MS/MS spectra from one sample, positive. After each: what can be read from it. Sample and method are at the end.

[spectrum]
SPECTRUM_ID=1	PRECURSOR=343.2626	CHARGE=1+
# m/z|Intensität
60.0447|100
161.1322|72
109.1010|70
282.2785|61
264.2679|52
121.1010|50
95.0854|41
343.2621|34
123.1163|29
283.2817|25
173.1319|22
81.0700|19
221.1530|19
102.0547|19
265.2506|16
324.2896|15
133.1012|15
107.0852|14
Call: Composition C23H35O2+; not identified further. Elutes at 6.4 min.
Assigned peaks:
- 81.0700 C6H9+
- 95.0854 C7H11+
- 107.0852 C8H11+
- 109.1010 C8H13+
- 121.1010 C9H13+
- 123.1163 C9H15+
- 133.1012 C10H13+
- 161.1322 C12H17+
- 173.1319 C13H17+
- 221.1530 C14H21O2+
- 343.2621 precursor

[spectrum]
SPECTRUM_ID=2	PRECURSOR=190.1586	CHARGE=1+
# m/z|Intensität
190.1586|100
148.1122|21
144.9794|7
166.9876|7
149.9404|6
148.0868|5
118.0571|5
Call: Composition C13H20N+; not identified further. A better scan would help confirm this. Elutes at 12.0 min.

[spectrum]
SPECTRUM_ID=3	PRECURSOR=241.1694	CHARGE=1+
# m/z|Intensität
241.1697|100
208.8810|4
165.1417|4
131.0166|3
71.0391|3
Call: Best ion formula, uncertain: C16H21N2+. A better scan would help confirm this. Elutes at 9.0 min.

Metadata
Organism: Rattus norvegicus
Mass spectrometer: Q Exactive
Preparation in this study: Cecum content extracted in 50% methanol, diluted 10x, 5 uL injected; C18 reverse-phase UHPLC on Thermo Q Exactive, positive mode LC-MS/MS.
Sample metadata: extract: 50% MeOH; setting: site MI; material: cecum; method: C18 reverse phase, positive mode, Q Exactive
Study: CMI - SEED - Cecum Metabolomics
